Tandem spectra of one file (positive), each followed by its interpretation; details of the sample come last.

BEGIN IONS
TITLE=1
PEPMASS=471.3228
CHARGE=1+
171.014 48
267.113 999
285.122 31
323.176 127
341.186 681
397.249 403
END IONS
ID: Candidate ion formulas, none certain: C28H43N2O4+ 0.17. Eluted at 7.3 min.

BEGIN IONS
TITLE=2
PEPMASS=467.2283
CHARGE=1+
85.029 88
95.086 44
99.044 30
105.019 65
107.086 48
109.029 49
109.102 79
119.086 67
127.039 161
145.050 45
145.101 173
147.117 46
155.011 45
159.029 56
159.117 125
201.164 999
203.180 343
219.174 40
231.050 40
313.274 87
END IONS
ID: Candidate ion formulas, none certain: C24H35O9+ 0.83. Under C24H35O9+: main product ions: 219.174 C15H23O+, 203.180 C15H23+, 201.164 C15H21+, 159.117 C12H15+, 159.029 C6H7O5+, 147.117 C11H15+, 145.101 C11H13+, 145.050 C6H9O4+, 127.039 C6H7O3+, 119.086 C9H11+, 109.102 C8H13+, 109.029 C6H5O2+, 107.086 C8H11+, 105.019 C3H5O4+, 95.086 C7H11+, 85.029 C4H5O2+. Eluted at 7.5 min.

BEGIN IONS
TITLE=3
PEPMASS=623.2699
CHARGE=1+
55.055 376 C4H7+
83.050 999 C5H7O+
95.050 32
99.044 41 C5H7O2+
129.070 46 C10H9+
135.081 41 C9H11O+
143.086 92 C11H11+
145.065 42 C10H9O+
155.085 50 C12H11+
157.101 85 C12H13+
159.080 53 C11H11O+
166.078 66
169.101 111 C13H13+
171.117 226 C13H15+
173.096 48 C12H13O+
181.101 338 C14H13+
183.081 46 C13H11O+
185.096 53 C13H13O+
187.076 41 C12H11O2+
197.096 223 C14H13O+
199.112 587 C14H15O+
201.090 43 C13H13O2+
203.107 41 C13H15O2+
209.096 330 C15H13O+
215.107 54 C14H15O2+
217.123 133 C14H17O2+
227.107 769 C15H15O2+
245.118 401 C15H17O3+
263.129 58 C15H19O4+
269.118 31
287.127 109 C17H19O4+
305.136 36
347.150 33
545.255 307
573.254 33
605.277 259
END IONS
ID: Likely formula C31H42O13 ([M+H]+, ion C31H43O13+). Eluted at 7.6 min.

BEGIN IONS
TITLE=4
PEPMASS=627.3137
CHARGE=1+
57.071 39
97.065 155 C6H9O+
199.111 39
465.225 999 C26H34NaO6+ (loss of C7H14O4)
567.293 799 C31H44NaO8+ (loss of C2H4O2)
627.306 321
END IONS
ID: Likely formula C33H48O10 ([M+Na]+, ion C33H48NaO10+). Eluted at 7.6 min.
Structure candidates for C33H48O10 [M+Na]+, most likely first: C=C1C(OC(=O)C(C)CC)C(OC(=O)C=C(C)CC)C(C2(C)CO2)C2C(C(C)OC(C)=O)C(=O)C(OC(=O)C(C)CC)C12, p=0.20 | C=C1C(OC(=O)C=C(C)CC)C(OC(=O)C(C)CC)C(C2(C)CO2)C2C(C(C)OC(C)=O)C(=O)C(OC(=O)C(C)CC)C12, p=0.06 | C=C1C(OC(C)=O)CCC2(C)C(OC(C)=O)C(OC(C)=O)C3=C(C)CC(OC(=O)C(C)CC)C(C(OC(C)=O)C12)C3(C)C, p=0.03 | something else, p=0.71

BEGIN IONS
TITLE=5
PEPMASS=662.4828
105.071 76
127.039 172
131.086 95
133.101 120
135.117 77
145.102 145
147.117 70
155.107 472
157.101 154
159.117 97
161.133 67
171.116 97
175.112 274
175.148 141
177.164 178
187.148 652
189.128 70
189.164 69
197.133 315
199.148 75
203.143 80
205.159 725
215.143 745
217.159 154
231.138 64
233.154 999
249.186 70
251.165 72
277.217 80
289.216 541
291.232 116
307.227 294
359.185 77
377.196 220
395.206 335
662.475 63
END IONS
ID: Candidate ion formulas, none certain: C35H68NO10+ 0.65. Top candidate: [M+NH4]+ of C35H64O10. Under C35H68NO10+: peaks explained: 359.185 C21H27O5+, 307.227 C19H31O3+, 291.232 C19H31O2+, 289.216 C19H29O2+, 277.217 C18H29O2+, 251.165 C15H23O3+, 249.186 C16H25O2+, 233.154 C15H21O2+, 231.138 C15H19O2+, 217.159 C15H21O+, 215.143 C15H19O+, 205.159 C14H21O+, 203.143 C14H19O+, 199.148 C15H19+, 197.133 C15H17+, 189.164 C14H21+, 189.128 C13H17O+, 187.148 C14H19+, 177.164 C13H21+, 175.148 C13H19+, 175.112 C12H15O+, 171.116 C13H15+, 161.133 C12H17+, 159.117 C12H15+, 157.101 C12H13+, 155.107 C9H15O2+, 147.117 C11H15+, 145.102 C11H13+, 135.117 C10H15+, 133.101 C10H13+, 131.086 C10H11+, 127.039 C6H7O3+, 105.071 C8H9+. Eluted at 7.7 min.

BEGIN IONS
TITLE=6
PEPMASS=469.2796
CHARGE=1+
57.034 144 C3H5O+
81.070 142 C6H9+
85.029 468 C4H5O2+
93.071 135 C7H9+
95.086 141 C7H11+
97.029 131 C5H5O2+
105.070 181 C8H9+
107.086 167 C8H11+
109.102 108 C8H13+
113.096 147 C7H13O+
119.086 131 C9H11+
121.101 112 C9H13+
127.039 151 C6H7O3+
131.086 265 C10H11+
133.101 227 C10H13+
145.050 143 C6H9O4+
145.101 406 C11H13+
147.117 230 C11H15+
157.101 351 C12H13+
159.117 189 C12H15+
171.117 258 C13H15+
173.133 132 C13H17+
175.112 466 C12H15O+
175.148 184 C13H19+
187.148 999 C14H19+
189.164 110 C14H21+
197.133 363 C15H17+
203.143 204 C14H19O+
205.159 242 C14H21O+
215.143 812 C15H19O+
217.159 196 C15H21O+
221.153 117 C14H21O2+
233.154 883 C15H21O2+
251.164 144 C15H23O3+
289.216 566 C19H29O2+ (loss of C6H12O6)
307.226 371 C19H31O3+ (loss of C6H10O5)
END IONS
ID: Tentative composition C25H41O8+. Eluted at 7.7 min.

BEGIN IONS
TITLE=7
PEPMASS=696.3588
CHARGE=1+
55.055 146 C4H7+
83.050 999 C5H7O+
100.016 31
134.099 32
167.086 54 C13H11+
169.101 49 C13H13+
181.063 32
197.096 161 C14H13O+
213.092 40
215.107 65 C14H15O2+
225.092 228 C15H13O2+
229.121 34
243.102 116 C15H15O3+
257.119 139 C16H17O3+
311.295 101 C20H39O2+
343.154 43 C20H23O5+
412.129 34
413.403 34
436.377 36
441.069 35
573.268 147
591.280 75 C31H43O11+ (loss of C4H11NO2)
633.296 42
END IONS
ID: Likely formula C35H50O13 ([M+NH4]+, ion C35H54NO13+). Eluted at 7.8 min.

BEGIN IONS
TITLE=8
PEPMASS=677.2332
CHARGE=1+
55.055 167 C4H7+
83.050 653 C5H7O+
197.096 32 C14H13O+
225.091 37 C15H13O2+
243.101 36 C15H15O3+
265.084 20
325.104 35
365.137 42
403.128 31 C20H25ClNaO5+
425.156 34
463.148 75 C22H29ClNaO7+
465.189 22
481.183 48
517.161 114
581.236 160
595.234 23
617.213 380 C30H39ClNaO10+ (loss of C2H4O2)
641.257 50 C32H42NaO12+ (loss of HCl)
677.234 999 C32H43ClNaO12+ (precursor)
END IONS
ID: Likely formula C32H43ClO12 ([M+Na]+, ion C32H43ClNaO12+). Eluted at 7.8 min.

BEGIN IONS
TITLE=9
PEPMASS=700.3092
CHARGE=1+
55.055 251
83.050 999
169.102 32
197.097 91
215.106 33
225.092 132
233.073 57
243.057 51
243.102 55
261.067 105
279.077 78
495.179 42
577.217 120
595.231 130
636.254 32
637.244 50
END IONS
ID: Candidate ion formulas, none certain: C33H51NO13P+ 0.16. Fragments with one fitting formula: 83.050 C5H7O+, 55.055 C4H7+. Eluted at 7.8 min.

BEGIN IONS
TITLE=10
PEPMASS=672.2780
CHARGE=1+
55.055 253 C4H7+
83.050 999 C5H7O+
197.096 84 C14H13O+
225.091 104 C15H13O2+
233.073 70 C14H14ClO+
243.058 37
243.102 33
261.068 121 C15H14ClO2+
279.078 62 C15H16ClO3+
495.177 33
577.220 150 C30H38ClO9+ (loss of C2H9NO3)
595.231 51 C30H40ClO10+ (loss of C2H7NO2)
637.243 43 C32H42ClO11+ (loss of H2O + NH3)
END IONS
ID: Likely formula C32H43ClO12 ([M+NH4]+, ion C32H47ClNO12+). Another ion of the same compound would help confirm this. Eluted at 7.8 min.

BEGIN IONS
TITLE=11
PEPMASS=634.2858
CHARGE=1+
55.055 287 C4H7+
83.050 999 C5H7O+
185.097 60 C13H13O+
211.075 78 C14H11O2+
213.091 111 C14H13O2+
241.087 74 C15H13O3+
259.097 54 C15H15O4+
END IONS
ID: Tentative composition C32H44NO12+. Eluted at 7.9 min.

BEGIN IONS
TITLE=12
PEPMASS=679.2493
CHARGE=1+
55.055 286 C4H7+
83.050 975 C5H7O+
199.112 56 C14H15O+
227.106 35
245.117 33
281.094 35
327.121 35
367.151 57
465.167 52
467.202 39
483.199 31
519.176 149
583.251 139
619.228 285 C30H41ClNaO10+ (loss of C2H4O2)
679.250 999 C32H45ClNaO12+ (precursor)
END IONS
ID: Likely formula C32H45ClO12 ([M+Na]+, ion C32H45ClNaO12+). Eluted at 7.9 min.

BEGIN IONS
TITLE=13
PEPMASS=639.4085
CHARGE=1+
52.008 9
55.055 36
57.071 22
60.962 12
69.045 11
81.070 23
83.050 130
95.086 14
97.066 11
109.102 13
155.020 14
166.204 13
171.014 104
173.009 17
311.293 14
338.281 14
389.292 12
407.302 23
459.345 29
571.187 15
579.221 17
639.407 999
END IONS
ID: Candidate ion formulas, none certain: C35H59O10+ 0.24. Precursor loses C6H12O6 to 459.345. Fragments with one fitting formula: 109.102 C8H13+, 95.086 C7H11+, 83.050 C5H7O+, 81.070 C6H9+, 69.045 C3H5N2+, 57.071 C4H9+, 55.055 C4H7+. Eluted at 8.0 min.

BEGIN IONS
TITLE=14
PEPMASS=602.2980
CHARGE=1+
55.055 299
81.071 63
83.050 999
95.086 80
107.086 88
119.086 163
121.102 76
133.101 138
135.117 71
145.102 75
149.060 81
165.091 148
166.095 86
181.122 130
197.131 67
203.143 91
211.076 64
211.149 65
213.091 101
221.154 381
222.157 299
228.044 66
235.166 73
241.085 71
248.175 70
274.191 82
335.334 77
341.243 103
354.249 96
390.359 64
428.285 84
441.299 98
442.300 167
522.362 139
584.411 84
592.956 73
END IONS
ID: Fragments with one fitting formula: 145.102 C11H13+, 135.117 C10H15+, 133.101 C10H13+, 121.102 C9H13+, 119.086 C9H11+, 107.086 C8H11+, 95.086 C7H11+, 83.050 C5H7O+, 81.071 C6H9+, 55.055 C4H7+. Eluted at 8.0 min.

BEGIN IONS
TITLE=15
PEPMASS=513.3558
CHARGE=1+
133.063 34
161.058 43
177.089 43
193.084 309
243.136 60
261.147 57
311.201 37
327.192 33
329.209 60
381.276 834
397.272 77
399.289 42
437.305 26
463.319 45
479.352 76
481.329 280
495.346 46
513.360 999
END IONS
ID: Candidate ion formulas, none certain: C30H50NaO5+ 0.12. Precursor loses CH4O to 481.329. Eluted at 8.1 min.

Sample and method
Organism: Arnoglossum plantagineum
Mass spectrometer: Orbitrap Fusion
Study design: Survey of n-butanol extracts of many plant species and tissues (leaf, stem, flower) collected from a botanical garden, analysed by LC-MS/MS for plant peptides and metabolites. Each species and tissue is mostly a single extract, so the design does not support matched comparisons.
Setting: botanical garden, adult live plants
Material: leaf
Project: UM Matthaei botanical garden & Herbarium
